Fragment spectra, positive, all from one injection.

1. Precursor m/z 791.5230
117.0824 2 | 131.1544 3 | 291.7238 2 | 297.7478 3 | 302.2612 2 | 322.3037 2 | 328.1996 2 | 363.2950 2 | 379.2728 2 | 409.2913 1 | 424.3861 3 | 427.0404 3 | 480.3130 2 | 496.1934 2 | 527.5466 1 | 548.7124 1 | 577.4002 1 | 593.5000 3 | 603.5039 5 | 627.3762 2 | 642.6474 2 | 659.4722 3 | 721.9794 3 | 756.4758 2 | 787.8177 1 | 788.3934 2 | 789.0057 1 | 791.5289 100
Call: Mass differences fit H2O + NH3 to 756.4758, C5H8O4 to 659.4722. By mass alone: 131.1544 C7H19N2+. Formula: undetermined. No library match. Retention 32.9 min.

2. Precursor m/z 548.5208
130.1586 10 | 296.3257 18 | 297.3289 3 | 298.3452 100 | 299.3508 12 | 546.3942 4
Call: By mass alone: 130.1586 C8H20N+. Tentative formulas, best first: C39H66N+, score 0.35. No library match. Retention 33.7 min.

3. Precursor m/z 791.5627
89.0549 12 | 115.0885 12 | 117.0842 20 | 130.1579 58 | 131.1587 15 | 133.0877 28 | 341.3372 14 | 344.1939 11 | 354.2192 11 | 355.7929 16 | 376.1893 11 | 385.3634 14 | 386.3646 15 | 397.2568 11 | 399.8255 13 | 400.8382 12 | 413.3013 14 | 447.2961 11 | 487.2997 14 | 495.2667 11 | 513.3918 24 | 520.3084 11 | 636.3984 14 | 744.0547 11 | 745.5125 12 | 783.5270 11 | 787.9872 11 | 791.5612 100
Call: Mass differences fit C2H6O to 745.5125. By mass alone: 130.1579 C8H20N+. Formula: undetermined. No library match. Retention 34.2 min.

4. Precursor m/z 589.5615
108.0403 3 | 111.0749 3 | 130.1565 6 | 247.2058 3 | 285.2289 2 | 306.2284 2 | 307.3089 37 (C20H39N2+) | 307.9018 3 | 308.2915 100 (C20H38NO+) | 309.2978 23 | 317.2243 3 | 325.3139 30 | 326.3197 14 | 327.3182 5 | 336.3193 3 | 365.2856 3 | 398.3380 4 | 436.1927 3 | 464.3942 2 | 477.3891 2 | 486.3546 3 | 489.4207 3 | 527.4210 2 | 529.4218 3 | 531.3688 6 | 571.5399 5 | 587.4314 8 | 589.5606 51 (precursor)
Call: Tentatively Ethylene dioleamide, CCCCCCCCC=CCCCCCCCC(=O)NCCNC(=O)CCCCCCCC=CCCCCCCCC or a related isomer (C38H72N2O2, [M+H]+). Estimated probability 0.58. Retention 34.5 min.
Candidates for C38H72N2O2 [M+H]+, with the chance of each: 0.32 Ethylene dioleamide, CCCCCCCCC=CCCCCCCCC(=O)NCCNC(=O)CCCCCCCC=CCCCCCCCC; 0.06 N-[2-[[(E)-octadec-11-enoyl]amino]ethyl]octadec-11-enamide, CCCCCCC=CCCCCCCCCCC(=O)NCCNC(=O)CCCCCCCCCC=CCCCCCC; 0.04 N-[2-[[(E)-octadec-6-enoyl]amino]ethyl]octadec-6-enamide, CCCCCCCCCCCC=CCCCCC(=O)NCCNC(=O)CCCCC=CCCCCCCCCCCC; 0.03 N-[2-[[(E)-octadec-9-enoyl]amino]ethyl]octadec-8-enamide, CCCCCCCCC=CCCCCCCCC(=O)NCCNC(=O)CCCCCCC=CCCCCCCCCC; 0.55 not listed

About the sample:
Organism: Bacillus subtilis
MS platform: micrOTOF-Q II
Sample: extract: ethyl acetate; insecticidal activity class: C; method: C18 reverse phase, ESI positive, micrOTOF-Q II; material: bacterial culture extract; medium: A1 liquid medium
Project: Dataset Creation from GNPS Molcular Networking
Tags: Marine, Bacteria
